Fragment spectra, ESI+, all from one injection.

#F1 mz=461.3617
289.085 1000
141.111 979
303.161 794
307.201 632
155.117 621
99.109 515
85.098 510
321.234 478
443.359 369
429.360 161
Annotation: Ion formula probably C29H49O4+. This scan alone may not settle the call. Much of the strong signal is not assigned to this ion. Observed at 16.2 min.

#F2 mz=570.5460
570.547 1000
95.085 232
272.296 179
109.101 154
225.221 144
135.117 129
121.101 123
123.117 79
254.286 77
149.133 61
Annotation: Small ions: 149.133 C11H17+, 135.117 C10H15+, 123.117 C9H15+, 121.101 C9H13+, 109.101 C8H13+, 95.085 C7H11+. Observed at 15.9 min.

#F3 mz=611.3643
499.240 1000 <C32H36O3P+>
555.303 242 <C36H44O3P+ (C4H8 lost)>
443.177 133 <C28H28O3P+>
611.366 20 <C40H52O3P+ (precursor)>
Annotation: Ion formula probably C40H52O3P+. Likely class: Benzene and substituted derivatives. Observed at 16.5 min.
Candidates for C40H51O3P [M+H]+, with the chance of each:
CC(C)(C)c1ccc(OP(Oc2ccc(-c3ccccc3)cc2)Oc2ccc(C(C)(C)C)cc2C(C)(C)C)c(C(C)(C)C)c1 (in silico), p=0.10
not listed, p=0.90

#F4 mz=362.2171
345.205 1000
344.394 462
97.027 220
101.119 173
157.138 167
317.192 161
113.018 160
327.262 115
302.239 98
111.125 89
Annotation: Composition C17H32NO7+; not identified further. This scan alone may not settle the call. Observed at 16.2 min.

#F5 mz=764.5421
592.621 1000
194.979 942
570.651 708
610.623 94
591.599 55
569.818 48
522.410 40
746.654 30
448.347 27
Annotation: Ion formula probably C40H79NO10P+. This scan alone may not settle the call. Much of the strong signal is not assigned to this ion. Observed at 16.1 min.

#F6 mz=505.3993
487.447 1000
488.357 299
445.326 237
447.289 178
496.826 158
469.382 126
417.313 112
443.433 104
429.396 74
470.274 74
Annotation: Ion formula probably C30H53N2O4+. This scan alone may not settle the call. Observed at 16.3 min.

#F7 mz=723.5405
540.476 1000
664.468 400 <C36H68NNaO6P+ (C3H9N lost)>
146.982 130 <C2H5NaO4P+>
541.478 97
665.471 43
723.543 37 <C39H77N2NaO6P+ (precursor)>
518.494 27
500.483 25
Annotation: Tentatively the lipid SM 34:2;O2 (C39H77N2O6P, [M+Na]+). Observed at 16.3 min.

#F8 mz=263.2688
132.138 1000 <C7H18NO+>
104.992 89
245.153 56
245.116 31
245.227 29
123.080 28
217.122 24
203.107 22
217.159 21
137.096 20
Annotation: Ion formula probably C14H35N2O2+. Observed at 15.5 min.

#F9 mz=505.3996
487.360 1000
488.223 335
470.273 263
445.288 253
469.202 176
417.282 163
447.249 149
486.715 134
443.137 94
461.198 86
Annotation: Ion formula probably C30H53N2O4+. This scan alone may not settle the call. Observed at 15.8 min.

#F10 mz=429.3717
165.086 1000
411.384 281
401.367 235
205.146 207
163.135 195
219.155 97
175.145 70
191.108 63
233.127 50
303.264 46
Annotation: Composition C29H49O2+; not identified further. This scan alone may not settle the call. Much of the strong signal is not assigned to this ion. Observed at 15.9 min.

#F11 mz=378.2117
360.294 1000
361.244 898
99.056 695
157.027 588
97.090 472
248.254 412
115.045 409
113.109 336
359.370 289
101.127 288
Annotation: Small ions: 99.056 C4H7N2O+. Observed at 16.0 min.

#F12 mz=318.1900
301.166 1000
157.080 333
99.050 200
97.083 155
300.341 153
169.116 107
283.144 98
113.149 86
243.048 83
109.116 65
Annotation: Composition C15H28NO6+; not identified further. This scan alone may not settle the call. Observed at 15.5 min.

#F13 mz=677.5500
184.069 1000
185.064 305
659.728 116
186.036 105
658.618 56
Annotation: Likely inorganic or metal-containing ion. This scan alone may not settle the call. Observed at 16.0 min.

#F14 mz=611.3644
499.240 1000 <C32H36O3P+>
555.303 216 <C36H44O3P+ (C4H8 lost)>
443.177 141 <C28H28O3P+>
Annotation: Ion formula probably C40H52O3P+. Likely class: Benzene and substituted derivatives. Observed at 15.9 min.
Candidates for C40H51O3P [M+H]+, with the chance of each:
CC(C)(C)c1ccc(OP(Oc2ccc(-c3ccccc3)cc2)Oc2ccc(C(C)(C)C)cc2C(C)(C)C)c(C(C)(C)C)c1 (in silico), p=0.10
not listed, p=0.90

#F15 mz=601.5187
601.519 1000 <C39H69O4+ (precursor)>
95.085 382 <C7H11+>
109.101 252 <C8H13+>
121.101 194 <C9H13+>
93.070 172 <C7H9+>
123.117 143 <C9H15+>
163.148 139 <C12H19+>
107.085 137 <C8H11+>
135.117 125 <C10H15+>
97.101 118 <C7H13+>
Annotation: C39H69O4+; most likely C39H70O5 as [M+H-H2O]+. No structure assigned. Observed at 15.8 min.

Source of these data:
Acquired on: LTQ Velos ETD
Sample: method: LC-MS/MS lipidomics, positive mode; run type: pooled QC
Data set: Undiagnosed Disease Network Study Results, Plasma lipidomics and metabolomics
